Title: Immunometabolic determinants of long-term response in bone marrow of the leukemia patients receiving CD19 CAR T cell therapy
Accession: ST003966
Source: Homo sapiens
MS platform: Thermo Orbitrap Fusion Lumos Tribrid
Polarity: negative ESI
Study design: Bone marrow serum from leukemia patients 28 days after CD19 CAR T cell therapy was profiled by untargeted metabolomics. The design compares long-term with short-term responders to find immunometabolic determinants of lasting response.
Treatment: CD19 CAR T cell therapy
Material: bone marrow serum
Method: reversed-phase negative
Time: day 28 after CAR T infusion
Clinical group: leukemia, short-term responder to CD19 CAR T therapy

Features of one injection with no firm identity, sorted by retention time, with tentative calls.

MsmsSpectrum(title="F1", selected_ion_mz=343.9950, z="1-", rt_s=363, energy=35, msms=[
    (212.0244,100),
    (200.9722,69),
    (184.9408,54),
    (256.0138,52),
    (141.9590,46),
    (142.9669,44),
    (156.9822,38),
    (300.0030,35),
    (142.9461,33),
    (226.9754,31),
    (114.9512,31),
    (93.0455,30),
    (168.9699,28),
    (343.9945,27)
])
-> Reads as inorganic or metal-containing ion. (p = 0.80)

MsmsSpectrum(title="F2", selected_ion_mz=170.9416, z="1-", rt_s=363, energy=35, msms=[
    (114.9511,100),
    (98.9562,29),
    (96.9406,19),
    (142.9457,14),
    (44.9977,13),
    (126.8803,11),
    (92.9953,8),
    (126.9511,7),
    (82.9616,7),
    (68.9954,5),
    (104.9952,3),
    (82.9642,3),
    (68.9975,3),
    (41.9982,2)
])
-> Reads as inorganic or metal-containing ion. (p = 0.80)

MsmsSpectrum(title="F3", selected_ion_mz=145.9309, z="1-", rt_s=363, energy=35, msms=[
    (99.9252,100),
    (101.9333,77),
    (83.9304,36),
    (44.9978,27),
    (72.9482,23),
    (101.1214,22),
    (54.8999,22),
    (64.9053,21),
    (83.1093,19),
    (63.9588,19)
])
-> Reads as inorganic or metal-containing ion. (p = 0.80)

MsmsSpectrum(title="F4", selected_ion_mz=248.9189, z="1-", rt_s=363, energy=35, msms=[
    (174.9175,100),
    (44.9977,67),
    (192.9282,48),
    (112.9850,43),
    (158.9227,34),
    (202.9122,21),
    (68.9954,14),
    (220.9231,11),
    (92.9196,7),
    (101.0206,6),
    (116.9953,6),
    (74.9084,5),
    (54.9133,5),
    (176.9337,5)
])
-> Reads as inorganic or metal-containing ion. (p = 0.80)

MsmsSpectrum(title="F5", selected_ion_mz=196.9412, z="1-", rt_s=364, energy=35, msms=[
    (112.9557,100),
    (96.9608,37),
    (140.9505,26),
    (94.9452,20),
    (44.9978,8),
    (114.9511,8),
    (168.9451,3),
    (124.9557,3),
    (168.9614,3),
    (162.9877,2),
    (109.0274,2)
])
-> Reads as inorganic or metal-containing ion. (p = 0.80)

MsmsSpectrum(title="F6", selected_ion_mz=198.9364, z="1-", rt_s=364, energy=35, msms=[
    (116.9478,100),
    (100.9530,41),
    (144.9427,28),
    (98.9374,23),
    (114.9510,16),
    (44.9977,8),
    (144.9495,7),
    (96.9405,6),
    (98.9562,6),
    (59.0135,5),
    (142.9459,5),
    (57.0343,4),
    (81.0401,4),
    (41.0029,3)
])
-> Reads as inorganic or metal-containing ion. (p = 0.80)

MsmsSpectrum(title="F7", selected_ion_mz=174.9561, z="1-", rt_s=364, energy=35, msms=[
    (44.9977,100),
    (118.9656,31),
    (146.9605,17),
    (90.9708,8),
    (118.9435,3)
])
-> Reads as inorganic or metal-containing ion. (p = 0.80)

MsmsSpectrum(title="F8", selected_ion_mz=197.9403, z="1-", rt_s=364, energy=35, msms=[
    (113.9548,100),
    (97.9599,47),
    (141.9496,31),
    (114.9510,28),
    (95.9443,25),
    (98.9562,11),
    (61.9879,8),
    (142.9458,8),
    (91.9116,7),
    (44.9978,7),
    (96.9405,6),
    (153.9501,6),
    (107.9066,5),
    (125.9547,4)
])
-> Reads as inorganic or metal-containing ion. (p = 0.80)

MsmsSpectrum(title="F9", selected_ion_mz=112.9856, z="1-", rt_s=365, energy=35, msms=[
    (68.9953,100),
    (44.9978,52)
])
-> [M-H]- of C2HF3O2, probably Trifluoroacetic acid, O=C(O)C(F)(F)F. Class: Carboxylic acids and derivatives. (p = 0.81).
Assigned peaks: 68.9953 CF3- (CO2 lost)
Structure candidates for C2HF3O2 [M-H]-, most likely first: Trifluoroacetic acid, O=C(O)C(F)(F)F: 0.81 | something else: 0.19

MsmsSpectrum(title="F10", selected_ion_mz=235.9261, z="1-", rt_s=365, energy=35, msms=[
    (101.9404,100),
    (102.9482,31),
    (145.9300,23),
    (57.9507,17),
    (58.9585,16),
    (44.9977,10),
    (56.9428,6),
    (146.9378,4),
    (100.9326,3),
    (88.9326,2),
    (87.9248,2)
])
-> Reads as inorganic or metal-containing ion. (p = 0.80)

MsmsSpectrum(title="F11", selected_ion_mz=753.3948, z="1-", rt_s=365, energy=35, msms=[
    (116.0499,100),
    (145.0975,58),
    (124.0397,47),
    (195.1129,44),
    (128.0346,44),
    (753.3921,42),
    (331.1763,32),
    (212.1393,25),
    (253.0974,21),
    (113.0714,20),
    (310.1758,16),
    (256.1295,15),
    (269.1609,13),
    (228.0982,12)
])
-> No formula scored well. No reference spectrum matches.

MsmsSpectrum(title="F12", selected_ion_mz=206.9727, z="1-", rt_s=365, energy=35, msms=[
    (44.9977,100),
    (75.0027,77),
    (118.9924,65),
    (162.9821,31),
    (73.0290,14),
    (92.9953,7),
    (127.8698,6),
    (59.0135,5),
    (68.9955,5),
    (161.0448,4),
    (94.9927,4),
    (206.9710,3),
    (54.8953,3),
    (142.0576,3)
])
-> Mass differences fit CO2 to 162.9821. No formula scored well. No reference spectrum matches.

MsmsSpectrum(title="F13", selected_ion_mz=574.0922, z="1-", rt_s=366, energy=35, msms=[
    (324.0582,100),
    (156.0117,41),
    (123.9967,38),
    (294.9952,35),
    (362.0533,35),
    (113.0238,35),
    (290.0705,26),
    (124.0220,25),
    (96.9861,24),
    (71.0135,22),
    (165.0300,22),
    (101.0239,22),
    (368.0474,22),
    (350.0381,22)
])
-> No formula scored well. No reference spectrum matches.

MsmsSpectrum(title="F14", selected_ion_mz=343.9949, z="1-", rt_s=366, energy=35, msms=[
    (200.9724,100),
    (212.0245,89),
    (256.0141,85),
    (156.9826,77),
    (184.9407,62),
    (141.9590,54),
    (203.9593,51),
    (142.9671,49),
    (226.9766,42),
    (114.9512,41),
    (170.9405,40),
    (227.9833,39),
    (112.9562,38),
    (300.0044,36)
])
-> Reads as inorganic or metal-containing ion. (p = 0.80)

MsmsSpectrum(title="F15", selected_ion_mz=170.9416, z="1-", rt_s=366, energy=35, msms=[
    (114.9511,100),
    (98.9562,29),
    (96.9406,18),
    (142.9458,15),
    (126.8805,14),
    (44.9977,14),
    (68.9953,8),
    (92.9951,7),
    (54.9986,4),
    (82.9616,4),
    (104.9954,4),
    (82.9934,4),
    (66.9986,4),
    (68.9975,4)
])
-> Reads as inorganic or metal-containing ion. (p = 0.80)

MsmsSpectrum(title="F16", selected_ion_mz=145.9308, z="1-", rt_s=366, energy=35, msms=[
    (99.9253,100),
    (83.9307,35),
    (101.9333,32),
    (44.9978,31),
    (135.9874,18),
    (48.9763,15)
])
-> Reads as inorganic or metal-containing ion. (p = 0.80)

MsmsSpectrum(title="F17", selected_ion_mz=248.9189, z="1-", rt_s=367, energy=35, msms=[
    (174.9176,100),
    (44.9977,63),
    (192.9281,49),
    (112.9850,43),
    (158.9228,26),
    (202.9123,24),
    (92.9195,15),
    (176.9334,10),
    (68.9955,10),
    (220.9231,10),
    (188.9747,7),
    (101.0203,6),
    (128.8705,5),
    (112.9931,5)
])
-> Reads as inorganic or metal-containing ion. (p = 0.80)

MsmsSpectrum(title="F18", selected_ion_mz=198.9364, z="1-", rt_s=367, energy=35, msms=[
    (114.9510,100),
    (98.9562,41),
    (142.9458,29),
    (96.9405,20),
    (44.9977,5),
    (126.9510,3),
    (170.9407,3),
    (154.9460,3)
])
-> Reads as inorganic or metal-containing ion. (p = 0.80)

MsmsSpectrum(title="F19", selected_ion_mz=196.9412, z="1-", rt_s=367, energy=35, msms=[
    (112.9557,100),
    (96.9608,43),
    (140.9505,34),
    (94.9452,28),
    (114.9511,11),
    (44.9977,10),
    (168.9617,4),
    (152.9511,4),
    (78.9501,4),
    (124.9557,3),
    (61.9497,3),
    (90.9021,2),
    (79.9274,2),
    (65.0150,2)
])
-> Reads as inorganic or metal-containing ion. (p = 0.80)

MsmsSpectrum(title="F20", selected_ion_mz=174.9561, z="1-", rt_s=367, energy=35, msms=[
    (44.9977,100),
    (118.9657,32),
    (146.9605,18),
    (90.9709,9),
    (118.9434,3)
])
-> Reads as inorganic or metal-containing ion. (p = 0.80)

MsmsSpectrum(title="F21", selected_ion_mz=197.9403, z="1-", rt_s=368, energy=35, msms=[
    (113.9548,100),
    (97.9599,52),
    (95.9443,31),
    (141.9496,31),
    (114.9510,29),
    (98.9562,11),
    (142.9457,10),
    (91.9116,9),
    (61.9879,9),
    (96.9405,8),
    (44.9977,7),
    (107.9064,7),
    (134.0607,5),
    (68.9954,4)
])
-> Reads as inorganic or metal-containing ion. (p = 0.80)

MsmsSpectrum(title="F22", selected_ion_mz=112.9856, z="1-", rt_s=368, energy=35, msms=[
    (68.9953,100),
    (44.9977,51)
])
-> [M-H]- of C2HF3O2, probably Trifluoroacetic acid, O=C(O)C(F)(F)F. Class: Carboxylic acids and derivatives. (p = 0.81).
Assigned peaks: 68.9953 CF3- (CO2 lost)
Structure candidates for C2HF3O2 [M-H]-, most likely first: Trifluoroacetic acid, O=C(O)C(F)(F)F: 0.81 | something else: 0.19

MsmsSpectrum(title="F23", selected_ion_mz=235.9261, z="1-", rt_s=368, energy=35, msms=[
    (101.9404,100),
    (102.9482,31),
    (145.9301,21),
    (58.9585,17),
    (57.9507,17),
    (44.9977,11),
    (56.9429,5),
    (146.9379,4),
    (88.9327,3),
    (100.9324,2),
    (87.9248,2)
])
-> Reads as inorganic or metal-containing ion. (p = 0.80)

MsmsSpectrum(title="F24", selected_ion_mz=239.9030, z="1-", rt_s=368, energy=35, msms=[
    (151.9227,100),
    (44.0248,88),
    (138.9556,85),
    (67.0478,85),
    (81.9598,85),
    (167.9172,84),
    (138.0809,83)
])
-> Reads as iron adduct ion (FeC3H4O7S-). This scan alone may not settle the call. (p = 0.78)

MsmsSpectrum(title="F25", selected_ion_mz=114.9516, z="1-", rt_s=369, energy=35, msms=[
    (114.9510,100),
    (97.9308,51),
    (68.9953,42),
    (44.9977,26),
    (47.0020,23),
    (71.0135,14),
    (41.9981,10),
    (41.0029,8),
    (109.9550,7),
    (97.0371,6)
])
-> No formula scored well. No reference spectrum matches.

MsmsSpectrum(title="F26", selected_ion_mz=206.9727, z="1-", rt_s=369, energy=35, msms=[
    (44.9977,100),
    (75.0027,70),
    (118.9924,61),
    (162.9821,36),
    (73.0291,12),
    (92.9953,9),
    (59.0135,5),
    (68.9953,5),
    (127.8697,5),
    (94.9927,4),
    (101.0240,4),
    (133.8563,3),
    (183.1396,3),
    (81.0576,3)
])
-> Mass differences fit CO2 to 162.9821. No formula scored well. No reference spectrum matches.

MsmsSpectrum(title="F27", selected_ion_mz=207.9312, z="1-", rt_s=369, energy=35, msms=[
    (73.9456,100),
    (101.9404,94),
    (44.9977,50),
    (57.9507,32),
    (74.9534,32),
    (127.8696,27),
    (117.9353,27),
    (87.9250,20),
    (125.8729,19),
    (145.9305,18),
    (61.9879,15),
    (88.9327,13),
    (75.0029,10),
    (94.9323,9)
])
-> Reads as inorganic or metal-containing ion. (p = 0.80)

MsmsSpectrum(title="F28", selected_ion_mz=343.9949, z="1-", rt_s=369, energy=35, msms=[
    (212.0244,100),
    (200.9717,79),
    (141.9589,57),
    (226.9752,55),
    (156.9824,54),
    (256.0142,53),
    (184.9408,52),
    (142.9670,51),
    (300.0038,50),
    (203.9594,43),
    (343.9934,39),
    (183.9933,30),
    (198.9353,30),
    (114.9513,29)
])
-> Reads as inorganic or metal-containing ion. (p = 0.80)

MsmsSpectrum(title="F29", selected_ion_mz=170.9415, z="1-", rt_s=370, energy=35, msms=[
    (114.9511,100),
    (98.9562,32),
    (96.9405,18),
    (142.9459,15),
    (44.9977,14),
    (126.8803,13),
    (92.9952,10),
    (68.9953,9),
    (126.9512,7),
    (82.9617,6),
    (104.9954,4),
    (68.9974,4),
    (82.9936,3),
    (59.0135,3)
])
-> Reads as inorganic or metal-containing ion. (p = 0.80)
